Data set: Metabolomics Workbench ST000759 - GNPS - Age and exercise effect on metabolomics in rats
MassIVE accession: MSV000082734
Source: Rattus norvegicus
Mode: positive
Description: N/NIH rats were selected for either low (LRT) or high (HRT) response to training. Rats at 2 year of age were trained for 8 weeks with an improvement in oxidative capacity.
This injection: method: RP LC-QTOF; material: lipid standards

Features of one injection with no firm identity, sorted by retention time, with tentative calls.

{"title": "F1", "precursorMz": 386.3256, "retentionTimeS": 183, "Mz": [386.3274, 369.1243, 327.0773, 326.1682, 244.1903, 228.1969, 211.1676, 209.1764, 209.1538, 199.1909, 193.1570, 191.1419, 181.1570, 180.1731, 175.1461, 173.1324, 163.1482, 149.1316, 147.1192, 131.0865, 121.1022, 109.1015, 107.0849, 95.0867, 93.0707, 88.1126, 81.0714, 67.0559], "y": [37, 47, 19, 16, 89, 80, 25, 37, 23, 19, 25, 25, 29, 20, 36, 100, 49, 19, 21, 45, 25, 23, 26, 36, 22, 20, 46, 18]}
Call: Formula candidates: C22H44NO4+ (64% of fragment height). Under C22H44NO4+: peaks explained: 244.1903 C13H26NO3+, 228.1969 C13H26NO2+, 209.1538 C13H21O2+, 173.1324 C13H17+, 163.1482 C12H19+, 149.1316 C11H17+, 131.0865 C10H11+, 121.1022 C9H13+, 109.1015 C8H13+, 107.0849 C8H11+, 95.0867 C7H11+, 93.0707 C7H9+, 88.1126 C5H14N+.

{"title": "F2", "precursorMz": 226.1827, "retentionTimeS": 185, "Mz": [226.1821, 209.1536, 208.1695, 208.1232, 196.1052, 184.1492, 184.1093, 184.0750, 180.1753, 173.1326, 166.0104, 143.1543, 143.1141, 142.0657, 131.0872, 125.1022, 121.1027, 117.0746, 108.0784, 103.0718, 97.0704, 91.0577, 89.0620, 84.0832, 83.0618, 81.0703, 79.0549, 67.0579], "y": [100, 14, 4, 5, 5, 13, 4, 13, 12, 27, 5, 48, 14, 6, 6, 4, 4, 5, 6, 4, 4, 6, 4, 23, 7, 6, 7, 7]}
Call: Fragments with one fitting formula: 79.0549 C6H7+.

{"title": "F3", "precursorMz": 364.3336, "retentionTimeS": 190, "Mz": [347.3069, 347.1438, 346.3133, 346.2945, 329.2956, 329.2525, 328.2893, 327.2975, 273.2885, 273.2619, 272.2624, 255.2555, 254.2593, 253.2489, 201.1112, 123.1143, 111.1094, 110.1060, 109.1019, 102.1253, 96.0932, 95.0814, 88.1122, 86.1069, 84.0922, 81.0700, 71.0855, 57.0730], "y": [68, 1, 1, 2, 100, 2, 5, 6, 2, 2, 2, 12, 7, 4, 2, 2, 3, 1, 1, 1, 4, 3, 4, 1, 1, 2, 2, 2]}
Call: Neutral losses: NH3 to 347.3069. Formula candidates: C22H42N3O+ (68% of fragment height). The first would be C22H41N3O as [M+H]+. Under C22H42N3O+: assigned ions: 347.3069 C22H39N2O+, 329.2956 C22H37N2+, 254.2593 C15H32N3+, 88.1122 C5H14N+.

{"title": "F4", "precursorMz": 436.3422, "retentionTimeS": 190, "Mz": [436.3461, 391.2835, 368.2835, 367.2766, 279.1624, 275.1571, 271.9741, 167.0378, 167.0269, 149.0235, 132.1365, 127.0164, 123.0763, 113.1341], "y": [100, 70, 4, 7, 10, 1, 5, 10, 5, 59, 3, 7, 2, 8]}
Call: Best ion formula, uncertain: C26H46NO4+. This spectrum alone may not be enough to confirm it.
Peak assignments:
m/z 149.0235 C8H5O3+
m/z 391.2835 C24H39O4+ loss of C2H7N
m/z 436.3461 C26H46NO4+ (precursor)

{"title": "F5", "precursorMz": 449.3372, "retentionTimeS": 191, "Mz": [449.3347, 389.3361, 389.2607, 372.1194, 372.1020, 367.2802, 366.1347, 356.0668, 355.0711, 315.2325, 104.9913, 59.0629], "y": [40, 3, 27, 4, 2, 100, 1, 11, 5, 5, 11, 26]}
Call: Composition C26H45N2O4+; not identified further. This ion alone may not settle the call. Much of the strong signal is not assigned to this ion.

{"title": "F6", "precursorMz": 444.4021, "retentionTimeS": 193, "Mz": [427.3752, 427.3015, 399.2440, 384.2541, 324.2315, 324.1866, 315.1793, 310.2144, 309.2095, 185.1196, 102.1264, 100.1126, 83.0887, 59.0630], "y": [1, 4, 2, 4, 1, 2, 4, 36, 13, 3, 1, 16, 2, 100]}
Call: Best ion formula, uncertain: C26H54NO4+. This spectrum alone may not be enough to confirm it.

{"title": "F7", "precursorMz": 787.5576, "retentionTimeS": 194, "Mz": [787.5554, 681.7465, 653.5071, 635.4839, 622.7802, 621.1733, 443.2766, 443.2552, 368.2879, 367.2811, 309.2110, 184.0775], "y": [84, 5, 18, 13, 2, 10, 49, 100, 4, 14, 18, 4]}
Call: Tentatively the lipid PS O-36:4 (C42H76NO9P, [M+NH4]+).
Peak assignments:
m/z 367.2811 C17H39N2O6+
m/z 787.5554 C42H80N2O9P+ (precursor)

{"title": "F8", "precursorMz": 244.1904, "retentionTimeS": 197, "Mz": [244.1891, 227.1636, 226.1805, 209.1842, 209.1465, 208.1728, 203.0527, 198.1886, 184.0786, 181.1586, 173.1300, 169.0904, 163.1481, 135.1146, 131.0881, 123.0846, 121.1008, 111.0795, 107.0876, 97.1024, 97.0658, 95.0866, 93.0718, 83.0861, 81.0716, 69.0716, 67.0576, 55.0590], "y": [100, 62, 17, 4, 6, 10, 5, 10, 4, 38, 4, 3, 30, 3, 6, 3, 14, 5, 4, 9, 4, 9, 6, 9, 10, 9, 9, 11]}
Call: Neutral losses: H2O to 226.1805. Formula candidates: C13H26NO3+ (56% of fragment height). The first would be C13H25NO3 as [M+H]+. Under C13H26NO3+: peaks explained: 227.1636 C13H23O3+, 226.1805 C13H24NO2+, 181.1586 C12H21O+, 163.1481 C12H19+, 121.1008 C9H13+, 111.0795 C7H11O+, 97.1024 C7H13+, 97.0658 C6H9O+, 95.0866 C7H11+, 83.0861 C6H11+.

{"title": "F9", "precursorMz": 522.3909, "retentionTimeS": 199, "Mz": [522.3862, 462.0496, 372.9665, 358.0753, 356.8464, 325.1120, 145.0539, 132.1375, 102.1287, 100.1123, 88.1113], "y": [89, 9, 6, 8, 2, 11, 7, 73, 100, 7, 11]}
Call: Fragments with one fitting formula: 132.1375 C7H18NO+, 102.1287 C6H16N+, 100.1123 C6H14N+, 88.1113 C5H14N+. Formula candidates: C27H57NO6P+ (61% of fragment height); C34H52NO3+ (61% of fragment height).

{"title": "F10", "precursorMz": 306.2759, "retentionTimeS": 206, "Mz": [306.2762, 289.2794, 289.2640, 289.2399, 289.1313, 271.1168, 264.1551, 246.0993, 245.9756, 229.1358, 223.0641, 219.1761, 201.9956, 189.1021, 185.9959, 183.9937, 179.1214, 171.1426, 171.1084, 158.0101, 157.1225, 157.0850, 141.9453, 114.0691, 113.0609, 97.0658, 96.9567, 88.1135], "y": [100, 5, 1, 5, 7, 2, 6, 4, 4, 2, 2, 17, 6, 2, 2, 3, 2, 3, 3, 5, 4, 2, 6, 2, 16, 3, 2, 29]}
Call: Fragments with one fitting formula: 97.0658 C6H9O+.

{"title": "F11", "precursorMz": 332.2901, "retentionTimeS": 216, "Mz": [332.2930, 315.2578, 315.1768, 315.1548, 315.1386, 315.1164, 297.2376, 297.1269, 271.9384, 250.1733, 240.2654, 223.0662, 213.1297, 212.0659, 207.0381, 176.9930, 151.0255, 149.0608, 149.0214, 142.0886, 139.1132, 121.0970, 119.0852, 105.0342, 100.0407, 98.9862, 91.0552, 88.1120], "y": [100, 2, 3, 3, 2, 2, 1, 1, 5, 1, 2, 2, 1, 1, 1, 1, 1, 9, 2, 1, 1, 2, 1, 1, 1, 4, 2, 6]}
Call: Fragments with one fitting formula: 121.0970 C4H13N2O2+, 119.0852 C9H11+, 91.0552 C7H7+, 88.1120 C5H14N+. Commonly read as 91.0552 (benzyl or tropylium), though other structures fit.

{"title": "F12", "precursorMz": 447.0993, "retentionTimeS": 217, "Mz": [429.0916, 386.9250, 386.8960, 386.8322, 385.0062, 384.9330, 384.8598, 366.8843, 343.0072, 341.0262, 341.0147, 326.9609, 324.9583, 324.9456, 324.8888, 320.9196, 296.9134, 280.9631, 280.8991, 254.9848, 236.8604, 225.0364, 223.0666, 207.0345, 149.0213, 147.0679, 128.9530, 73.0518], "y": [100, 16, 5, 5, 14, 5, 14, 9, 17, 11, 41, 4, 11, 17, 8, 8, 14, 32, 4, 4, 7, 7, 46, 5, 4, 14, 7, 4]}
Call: Neutral losses: H2O to 429.0916. Formula candidates: C15H19N4O12+ (52% of fragment height).

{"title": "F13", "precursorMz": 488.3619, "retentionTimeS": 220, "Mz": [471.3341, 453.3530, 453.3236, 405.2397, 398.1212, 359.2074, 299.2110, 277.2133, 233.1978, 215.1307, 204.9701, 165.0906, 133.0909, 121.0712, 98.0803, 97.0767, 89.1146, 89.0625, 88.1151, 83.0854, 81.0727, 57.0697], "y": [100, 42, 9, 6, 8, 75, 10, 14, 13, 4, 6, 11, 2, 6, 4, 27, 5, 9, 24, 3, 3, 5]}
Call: Fragments with one fitting formula: 97.0767 C5H9N2+, 57.0697 C4H9+.

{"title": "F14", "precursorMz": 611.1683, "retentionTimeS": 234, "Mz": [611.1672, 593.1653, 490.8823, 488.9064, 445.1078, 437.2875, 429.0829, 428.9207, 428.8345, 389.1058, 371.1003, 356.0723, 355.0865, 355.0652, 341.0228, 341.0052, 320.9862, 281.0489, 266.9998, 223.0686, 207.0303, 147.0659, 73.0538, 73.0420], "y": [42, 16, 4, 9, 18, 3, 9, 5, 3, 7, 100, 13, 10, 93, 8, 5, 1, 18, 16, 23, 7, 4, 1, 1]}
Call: Likely siloxane background ion.

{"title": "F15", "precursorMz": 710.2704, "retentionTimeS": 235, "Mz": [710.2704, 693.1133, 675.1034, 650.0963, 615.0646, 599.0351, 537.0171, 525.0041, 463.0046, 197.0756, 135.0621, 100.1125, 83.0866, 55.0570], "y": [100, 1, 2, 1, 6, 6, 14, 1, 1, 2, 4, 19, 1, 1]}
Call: Fragments with one fitting formula: 100.1125 C6H14N+, 83.0866 C6H11+.
